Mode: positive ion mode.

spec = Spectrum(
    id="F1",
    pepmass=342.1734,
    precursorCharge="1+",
    data=[(67.0546,13,"C5H7+"),(69.0708,9,"C5H9+"),(81.0700,34,"C6H9+"),(93.0699,20,"C7H9+"),(95.0856,42,"C7H11+"),(105.0698,11,"C8H9+"),(107.0856,30,"C8H11+"),(109.1013,37,"C8H13+"),(119.0856,16,"C9H11+"),(121.1013,15,"C9H13+"),(126.0221,42,"C2H8NO3S+"),(133.1013,21,"C10H13+"),(135.1170,28,"C10H15+"),(145.1011,10,"C11H13+"),(147.1190,28),(149.1326,19,"C11H17+"),(159.1188,9),(161.1347,22),(177.1301,21,"C9H21OS+"),(189.1640,100,"C14H21+"),(190.1703,17),(195.1411,10),(217.1590,22,"C15H21O+"),(222.1888,9),(239.1502,10),(260.0993,11),(262.1148,11),(342.1734,45,"C17H28NO4S+ (precursor)")]
)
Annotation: Tentative composition C17H28NO4S+. (p = 0.77). RT 4.2 min.

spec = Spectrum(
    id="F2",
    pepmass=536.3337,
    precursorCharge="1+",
    data=[(60.0812,4,"C3H10N+"),(86.0964,16,"C5H12N+"),(104.1070,67,"C5H14NO+"),(124.9999,6,"C2H6O4P+"),(184.0735,100,"C5H15NO4P+"),(185.0770,6),(518.3250,12,"C26H49NO7P+ (loss of H2O)"),(519.3287,4)]
)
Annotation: Tentatively the lipid LPC 18:2;O (C26H50NO8P, [M+H]+). (p = 0.94). RT 4.4 min.

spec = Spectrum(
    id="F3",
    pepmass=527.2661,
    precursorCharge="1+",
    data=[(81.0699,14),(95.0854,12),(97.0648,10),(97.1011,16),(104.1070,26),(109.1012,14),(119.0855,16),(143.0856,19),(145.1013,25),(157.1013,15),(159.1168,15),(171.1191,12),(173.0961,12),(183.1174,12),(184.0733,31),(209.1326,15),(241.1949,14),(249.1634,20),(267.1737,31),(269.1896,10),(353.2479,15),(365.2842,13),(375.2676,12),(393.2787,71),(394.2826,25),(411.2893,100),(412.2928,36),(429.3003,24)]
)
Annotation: Small ions: 159.1168 C12H15+, 157.1013 C12H13+, 145.1013 C11H13+, 143.0856 C11H11+, 119.0855 C9H11+, 109.1012 C8H13+, 104.1070 C5H14NO+, 97.1011 C7H13+, 95.0854 C7H11+, 81.0699 C6H9+. Possible markers: 104.1070 (choline). No formula scored well. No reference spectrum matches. RT 4.3 min.

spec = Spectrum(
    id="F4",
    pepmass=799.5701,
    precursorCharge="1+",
    data=[(107.0854,6,"C8H11+"),(133.1012,4,"C10H13+"),(145.1012,6,"C11H13+"),(147.1168,7,"C11H15+"),(159.1166,8,"C12H15+"),(161.1322,5,"C12H17+"),(199.1481,5,"C15H19+"),(211.1481,4,"C16H19+"),(213.1637,8,"C16H21+"),(227.1430,4,"C16H19O+"),(245.1531,7,"C16H21O2+"),(247.1687,9,"C16H23O2+"),(261.1842,6,"C17H25O2+"),(319.2413,5,"C24H31+"),(337.2516,8,"C24H33O+"),(355.2628,100,"C24H35O2+"),(356.2661,29),(373.2733,90,"C24H37O3+"),(374.2768,25)]
)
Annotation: Tentative composition C48H79O9+. This ion alone may not settle the call. (p = 0.89). RT 4.3 min.

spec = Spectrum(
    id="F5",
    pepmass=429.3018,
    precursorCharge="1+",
    data=[(81.0699,25,"C6H9+"),(93.0698,17,"C7H9+"),(95.0854,30,"C7H11+"),(105.0699,19,"C8H9+"),(107.0855,31,"C8H11+"),(109.1012,19,"C8H13+"),(119.0855,23,"C9H11+"),(121.1027,20),(133.1013,23,"C10H13+"),(135.1169,19,"C10H15+"),(145.1012,40,"C11H13+"),(147.1169,31,"C11H15+"),(159.1167,35,"C12H15+"),(161.1326,27,"C12H17+"),(173.1325,16,"C13H17+"),(211.1482,16,"C16H19+"),(353.2473,24,"C24H33O2+ (loss of C3H8O2)"),(355.2626,36,"C24H35O2+ (loss of C3H6O2)"),(356.2659,25),(357.2697,80),(358.2731,18),(373.2741,32,"C24H37O3+ (loss of C3H4O)"),(374.2762,16),(375.2799,100),(376.2827,23),(393.2793,29,"C27H37O2+ (loss of 2 H2O)"),(411.2899,48,"C27H39O3+ (loss of H2O)"),(412.2927,19)]
)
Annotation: The ion is C27H41O4+. A better scan would help confirm this. (p = 0.95). RT 4.3 min.

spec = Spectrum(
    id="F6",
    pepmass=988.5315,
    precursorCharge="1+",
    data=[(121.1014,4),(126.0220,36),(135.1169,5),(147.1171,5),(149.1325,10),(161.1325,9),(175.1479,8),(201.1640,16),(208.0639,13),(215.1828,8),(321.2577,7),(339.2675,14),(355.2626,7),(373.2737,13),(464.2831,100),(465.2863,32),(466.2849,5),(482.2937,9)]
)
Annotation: Small ions: 161.1325 C12H17+, 149.1325 C11H17+, 135.1169 C10H15+. No formula scored well. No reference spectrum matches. RT 4.3 min.

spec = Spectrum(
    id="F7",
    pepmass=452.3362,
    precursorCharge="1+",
    data=[(74.0971,11),(81.0707,28,"C6H9+"),(83.0861,9,"C6H11+"),(93.0705,8,"C7H9+"),(95.0862,14,"C7H11+"),(99.0811,15,"C6H11O+"),(107.0865,15,"C8H11+"),(109.1024,30),(119.0863,13,"C9H11+"),(121.1018,17,"C9H13+"),(133.1022,10,"C10H13+"),(135.1177,10,"C10H15+"),(145.1024,11,"C11H13+"),(147.1189,12),(159.1177,14,"C12H15+"),(173.1342,9),(187.1508,10),(213.1663,10),(245.1564,11),(299.7486,9),(355.2632,100,"C24H35O2+ (loss of C2H11NO3)"),(356.2667,81),(357.2769,10,"C24H37O2+ (loss of C2H9NO3)"),(373.2744,68,"C24H37O3+ (loss of C2H9NO2)"),(374.2837,38,"C24H38O3+•"),(435.3311,10),(447.3468,82),(448.3543,14)]
)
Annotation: The ion is C26H46NO5+. A better scan would help confirm this. (p = 0.92). RT 4.3 min.

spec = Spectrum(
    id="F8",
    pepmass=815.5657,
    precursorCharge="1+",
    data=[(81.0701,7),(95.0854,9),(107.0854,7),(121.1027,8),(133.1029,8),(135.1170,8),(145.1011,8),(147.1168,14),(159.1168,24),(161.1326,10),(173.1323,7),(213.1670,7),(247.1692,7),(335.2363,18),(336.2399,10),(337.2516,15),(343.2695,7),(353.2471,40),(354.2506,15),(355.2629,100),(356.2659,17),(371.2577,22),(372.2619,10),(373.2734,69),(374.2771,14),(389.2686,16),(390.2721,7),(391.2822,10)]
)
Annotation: Small ions: 173.1323 C13H17+, 161.1326 C12H17+, 159.1168 C12H15+, 147.1168 C11H15+, 145.1011 C11H13+, 135.1170 C10H15+, 107.0854 C8H11+, 95.0854 C7H11+, 81.0701 C6H9+. No formula scored well. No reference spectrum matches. RT 4.3 min.

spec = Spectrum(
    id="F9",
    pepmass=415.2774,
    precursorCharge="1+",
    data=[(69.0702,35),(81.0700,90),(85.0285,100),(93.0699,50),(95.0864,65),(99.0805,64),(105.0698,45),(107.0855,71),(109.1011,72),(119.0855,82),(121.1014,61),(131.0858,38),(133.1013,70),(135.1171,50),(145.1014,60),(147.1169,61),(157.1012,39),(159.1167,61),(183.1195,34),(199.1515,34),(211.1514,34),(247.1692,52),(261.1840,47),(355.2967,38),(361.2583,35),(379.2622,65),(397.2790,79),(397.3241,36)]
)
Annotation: Small ions: 159.1167 C12H15+, 157.1012 C12H13+, 147.1169 C11H15+, 145.1014 C11H13+, 135.1171 C10H15+, 133.1013 C10H13+, 131.0858 C10H11+, 121.1014 C9H13+, 119.0855 C9H11+, 109.1011 C8H13+, 107.0855 C8H11+, 105.0698 C8H9+, 95.0864 C7H11+, 93.0699 C7H9+, 85.0285 C4H5O2+, 81.0700 C6H9+, 69.0702 C5H9+. No formula scored well. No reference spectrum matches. RT 4.3 min.

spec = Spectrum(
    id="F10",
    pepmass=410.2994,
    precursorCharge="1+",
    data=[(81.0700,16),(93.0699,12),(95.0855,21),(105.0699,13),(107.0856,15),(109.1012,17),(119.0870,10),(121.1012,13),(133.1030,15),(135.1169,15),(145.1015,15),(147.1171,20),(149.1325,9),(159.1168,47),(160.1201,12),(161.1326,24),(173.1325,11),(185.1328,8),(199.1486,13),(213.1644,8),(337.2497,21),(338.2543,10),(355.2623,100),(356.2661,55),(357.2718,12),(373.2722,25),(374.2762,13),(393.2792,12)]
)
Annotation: [M+H]+ of C24H40O5; probably Muricholic acid, CC(CCC(=O)O)C1CCC2C3C(O)C(O)C4CC(O)CCC4(C)C3CCC12C or a near isomer. Class: Steroids and steroid derivatives. What was isolated is the M+1 isotope of that ion. (p = 0.86). RT 4.2 min.

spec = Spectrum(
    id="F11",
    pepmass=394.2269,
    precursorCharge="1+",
    data=[(81.0700,27,"C6H9+"),(91.0542,19,"C7H7+"),(93.0701,11,"C7H9+"),(95.0855,19,"C7H11+"),(105.0698,9,"C8H9+"),(107.0857,10,"C8H11+"),(109.1012,14,"C8H13+"),(121.1013,12,"C9H13+"),(126.0221,100,"C2H8NO3S+"),(131.0859,9,"C10H11+"),(133.1031,11),(135.1170,10,"C10H15+"),(145.1016,12,"C11H13+"),(159.1170,18,"C12H15+"),(160.1201,14),(222.2217,11,"C15H28N+"),(268.2268,29,"C16H30NO2+"),(271.1198,10,"C10H23O6S+"),(289.1545,9),(330.2107,9,"C17H32NO3S+ (loss of CH2O2 + H2O)"),(339.2589,15),(357.2697,69),(358.2045,81,"C18H32NO4S+ (loss of 2 H2O)"),(358.2799,11),(359.2083,19),(375.2807,32),(376.2154,41,"C18H34NO5S+ (loss of H2O)"),(377.2184,12)]
)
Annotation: Likely formula C18H35NO6S ([M+H]+, ion C18H36NO6S+). A better scan would help confirm this. (p = 0.89). RT 4.2 min.
Candidates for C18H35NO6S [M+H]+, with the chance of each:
O=C(O)CCCCCCCCCCCCCCC(=O)NCCS(=O)(=O)O (in silico) 15%
something else 85%

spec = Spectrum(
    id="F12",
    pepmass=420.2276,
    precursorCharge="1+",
    data=[(130.0653,30,"C9H8N+"),(166.0862,60,"C9H12NO2+"),(167.0897,5),(180.1020,19,"C10H14NO2+"),(291.1700,11,"C16H23N2O3+"),(295.1432,100,"C18H19N2O2+"),(296.1466,23),(303.1692,5,"C17H23N2O3+"),(403.2498,5)]
)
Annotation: Likely formula C25H29N3O3 ([M+H]+, ion C25H30N3O3+). (p = 0.81). RT 4.3 min.

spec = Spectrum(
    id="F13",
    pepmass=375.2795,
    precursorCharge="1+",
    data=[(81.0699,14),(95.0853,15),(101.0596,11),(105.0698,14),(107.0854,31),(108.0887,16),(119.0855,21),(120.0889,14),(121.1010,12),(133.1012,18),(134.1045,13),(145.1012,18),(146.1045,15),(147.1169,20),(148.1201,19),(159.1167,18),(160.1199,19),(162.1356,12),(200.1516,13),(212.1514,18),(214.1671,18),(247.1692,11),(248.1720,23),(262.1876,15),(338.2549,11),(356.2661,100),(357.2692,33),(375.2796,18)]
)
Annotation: Small ions: 159.1167 C12H15+, 147.1169 C11H15+, 145.1012 C11H13+, 133.1012 C10H13+, 121.1010 C9H13+, 119.0855 C9H11+, 107.0854 C8H11+, 105.0698 C8H9+, 95.0853 C7H11+, 81.0699 C6H9+. No formula scored well. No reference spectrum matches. RT 4.3 min.

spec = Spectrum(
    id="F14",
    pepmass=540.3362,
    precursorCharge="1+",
    data=[(59.0496,100,"C3H7O+"),(81.0700,28,"C6H9+"),(95.0865,22,"C7H11+"),(97.1012,16,"C7H13+"),(107.0855,27,"C8H11+"),(109.1014,26,"C8H13+"),(117.0912,35,"C6H13O2+"),(119.0859,18,"C9H11+"),(121.1010,18,"C9H13+"),(126.0221,83,"C2H8NO3S+"),(133.1013,21,"C10H13+"),(135.1185,16),(145.1012,43,"C11H13+"),(147.1172,21,"C11H15+"),(159.1168,41,"C12H15+"),(161.1332,19,"C12H17+"),(166.0533,53,"C5H12NO3S+"),(173.1326,20,"C13H17+"),(185.1355,15,"C11H21S+"),(199.1487,17,"C15H19+"),(213.1643,19,"C16H21+"),(234.1486,22,"C14H20NO2+"),(241.1956,15,"C18H25+"),(253.1989,23,"C16H29S+"),(379.2988,42,"C27H39O+"),(464.2839,15,"C26H42NO4S+ (loss of C3H8O2)"),(504.3146,85,"C29H46NO4S+ (loss of 2 H2O)"),(505.3174,34)]
)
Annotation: Tentative composition C29H50NO6S+. Class: Steroids and steroid derivatives. (p = 0.78). RT 4.2 min.

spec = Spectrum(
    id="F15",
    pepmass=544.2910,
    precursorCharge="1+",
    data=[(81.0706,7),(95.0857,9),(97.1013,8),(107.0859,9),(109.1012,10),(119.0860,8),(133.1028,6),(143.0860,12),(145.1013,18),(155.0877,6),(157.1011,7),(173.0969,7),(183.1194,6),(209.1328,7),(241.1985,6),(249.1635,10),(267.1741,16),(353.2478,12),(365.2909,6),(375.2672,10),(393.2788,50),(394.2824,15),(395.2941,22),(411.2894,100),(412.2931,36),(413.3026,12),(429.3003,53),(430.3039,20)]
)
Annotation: The ion is C27H46NO8S+. RT 4.3 min.

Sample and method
Source: Mus musculus
Acquired on: Q-Exactive
Study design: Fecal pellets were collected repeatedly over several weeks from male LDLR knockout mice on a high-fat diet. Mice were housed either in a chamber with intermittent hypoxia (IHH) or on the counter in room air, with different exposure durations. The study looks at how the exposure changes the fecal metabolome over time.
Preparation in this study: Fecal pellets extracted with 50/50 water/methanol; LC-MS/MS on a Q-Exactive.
Sample metadata: genotype: LDLR knockout; setting: In chamber; treatment: intermittent hypoxia (IHH); medium: high-fat diet; time: collection 12; extract: 50/50 water/methanol; cage: 6; material: feces; latitude and longitude as deposited: 32.84 N, 117.26 W; dose: 6 weeks
Dataset: Mouse Fecal Metabolites
